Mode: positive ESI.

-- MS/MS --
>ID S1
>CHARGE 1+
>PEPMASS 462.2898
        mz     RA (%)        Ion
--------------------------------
   150.058      100.0 C5H12NO2S+
   133.032       42.2 C5H9O2S+
   104.053       39.6 C4H10NS+
    56.050       10.7   C3H6N+
   102.055        7.7 C4H8NO2+
   151.062        6.4
    86.097        6.0  C5H12N+
   125.096        5.5  C8H13O+
   189.112        4.2 C9H17O4+
    97.101        4.0   C7H13+
Ion formula probably C23H44NO6S+. tR 3.0 min.

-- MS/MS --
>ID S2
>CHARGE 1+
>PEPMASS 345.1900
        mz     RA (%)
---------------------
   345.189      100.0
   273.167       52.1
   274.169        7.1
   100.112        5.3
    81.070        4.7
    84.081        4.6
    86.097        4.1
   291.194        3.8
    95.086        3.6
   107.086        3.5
Small ions: 107.086 C8H11+, 100.112 C6H14N+, 95.086 C7H11+, 86.097 C5H12N+, 84.081 C5H10N+, 81.070 C6H9+. tR 3.0 min.

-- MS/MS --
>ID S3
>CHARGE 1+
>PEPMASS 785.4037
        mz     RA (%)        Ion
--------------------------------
   132.084      100.0 C6H14NS+
    84.081       23.0  C5H10N+
   288.137       20.1
   387.206       19.5
   213.124       11.1
    70.065       10.5   C4H8N+
   573.284        7.0
   260.143        5.4
    86.097        4.9  C5H12N+
   388.208        4.0
Ion C38H57N8O8S+, likely [M+H]+ of C38H56N8O8S; structure open. tR 3.0 min.
Candidates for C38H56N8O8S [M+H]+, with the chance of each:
CSCCC(C(=O)NC(CCC(N)=O)C(=O)NC(C(=O)NC(Cc1c[nH]c2ccccc12)C(=O)N1CCCC1C(=O)N1CCCC1C(=O)O)C(C)C)N(C)C (in silico), p=0.10
not listed, p=0.90

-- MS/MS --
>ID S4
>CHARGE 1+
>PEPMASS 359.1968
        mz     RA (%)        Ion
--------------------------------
   342.170      100.0 C20H24NO4+
   324.159       31.5 C20H22NO3+
   343.174       30.4
   359.197       23.3 C20H27N2O4+ (precursor)
   286.179       14.4 C18H24NO2+
   180.081       11.5 C13H10N+
   144.081        8.7 C10H10N+
    86.097        8.2  C5H12N+
   325.163        8.1
   296.164        7.6 C19H22NO2+
Ion C20H27N2O4+, likely [M+H]+ of C20H26N2O4; structure open. tR 3.0 min.
Candidates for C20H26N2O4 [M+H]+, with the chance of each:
O=C(O)CCCCCCCC1NC(C(=O)O)Cc2c1[nH]c1ccccc21 (in silico), p=0.17
not listed, p=0.83

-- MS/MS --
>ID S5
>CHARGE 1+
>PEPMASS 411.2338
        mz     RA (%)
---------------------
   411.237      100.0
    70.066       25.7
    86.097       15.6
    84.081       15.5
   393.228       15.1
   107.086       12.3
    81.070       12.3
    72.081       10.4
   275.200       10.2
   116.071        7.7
Small ions: 116.071 C5H10NO2+, 107.086 C8H11+, 86.097 C5H12N+, 84.081 C5H10N+, 81.070 C6H9+, 72.081 C4H10N+, 70.066 C4H8N+. Often a marker: 86.097 (leucine or isoleucine immonium), 84.081 (lysine or pipecolate immonium), 70.066 (proline immonium); isomers are possible. Formula candidates: C17H35N2O9+ 0.16. tR 3.0 min.

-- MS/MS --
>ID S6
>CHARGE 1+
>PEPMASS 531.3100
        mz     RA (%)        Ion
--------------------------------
   335.237      100.0
   478.262       92.9 C26H40NO5S+
   126.022       67.5 C2H8NO3S+
   460.251       58.3 C26H38NO4S+
   110.071       52.2
   450.296       34.7
   156.077       33.0
   336.240       32.5
    86.097       29.0  C5H12N+
   208.064       28.7 C7H14NO4S+
[M+NH4]+ of C26H43NO7S; a weak lead is 7-oxo-taurodeoxycholate, CC(CCC(=O)NCCS(=O)(=O)O)C1CCC2C3C(=O)CC4CC(O)CCC4(C)C3CC(O)C12C or something close to it. Class: Steroids and steroid derivatives. tR 3.1 min.
Candidates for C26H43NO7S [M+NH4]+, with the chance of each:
7-oxo-taurodeoxycholate, CC(CCC(=O)NCCS(=O)(=O)O)C1CCC2C3C(=O)CC4CC(O)CCC4(C)C3CC(O)C12C, p=0.39
not listed, p=0.61

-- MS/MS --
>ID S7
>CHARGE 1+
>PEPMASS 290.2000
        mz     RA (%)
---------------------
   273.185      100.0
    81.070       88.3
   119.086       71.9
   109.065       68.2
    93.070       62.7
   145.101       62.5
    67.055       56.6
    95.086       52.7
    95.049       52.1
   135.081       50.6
Small ions: 95.086 C7H11+, 81.070 C6H9+, 67.055 C5H7+. tR 3.1 min.

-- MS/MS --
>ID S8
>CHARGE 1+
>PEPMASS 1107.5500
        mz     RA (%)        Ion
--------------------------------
   141.018      100.0  C6H5O4+
   421.347       93.9 C30H45O+
    97.028       87.5  C5H5O2+
    85.029       86.6  C4H5O2+
   439.357       85.2 C30H47O2+
   145.049       56.7  C6H9O4+
   163.060       41.8 C6H11O5+
    95.086       41.1   C7H11+
   201.164       40.9  C15H21+
   127.039       36.2  C6H7O3+
[M+H]+ of C53H86O24; a weak lead is CC1(C)CC2C3=CCC4C5(C)CCC(OC6OC(C(=O)O)C(O)C(O)C6OC6OC(CO)C(O)C(O)C6OC6OC(CO)C(O)C(O)C6O)C(C)(CO)C5CCC4(C)C3(C)CCC2(C)C(OC2OCC(O)C(O)C2O)C1O or something close to it. Class: Prenol lipids. tR 3.1 min.
Candidates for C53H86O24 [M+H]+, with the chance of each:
Soyasaponin A2, CC1(C)CC2C3=CCC4C5(C)CCC(OC6OC(C(=O)O)C(O)C(O)C6OC6OC(CO)C(O)C(O)C6O)C(C)(CO)C5CCC4(C)C3(C)CCC2(C)C(OC2OCC(O)C(OC3OC(CO)C(O)C(O)C3O)C2O)C1O, p=0.30
CC1(C)CC2C3=CCC4C5(C)CCC(OC6OC(C(=O)O)C(O)C(O)C6OC6OC(CO)C(O)C(O)C6O)C(C)(CO)C5CCC4(C)C3(C)CCC2(C)C(OC2OCC(O)C(O)C2OC2OC(CO)C(O)C(O)C2O)C1O, p=0.12
CC1(C)CC2C3=CCC4C5(C)CCC(OC6OC(C(=O)O)C(O)C(O)C6OC6OC(CO)C(O)C(O)C6OC6OC(CO)C(O)C(O)C6O)C(C)(CO)C5CCC4(C)C3(C)CCC2(C)C(OC2OCC(O)C(O)C2O)C1O, p=0.06
CC1(C)CC(O)C2(CO)C(O)CC3(C)C(=CCC4C5(C)CCC(OC6OC(C(=O)O)C(O)C(OC7OCC(O)C(O)C7OC7OC(CO)C(O)C(O)C7O)C6OC6OC(CO)C(O)C(O)C6O)C(C)(C)C5CCC43C)C2C1, p=0.06
not listed, p=0.46

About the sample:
Source: Mus musculus
Mass spectrometer: Q Exactive
Preparation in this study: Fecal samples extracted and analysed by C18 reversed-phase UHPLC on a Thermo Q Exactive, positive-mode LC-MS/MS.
Treatment: control (no sleep disruption)
Latitude and longitude as deposited: 42.06 N, 87.67 W
Method: C18 RP UHPLC, Q Exactive, positive mode
Strain: C57BL/6N
Time: day 2 of sleep disruption
Medium: regular chow diet
Material: feces
Data set: ONR MouseStudy
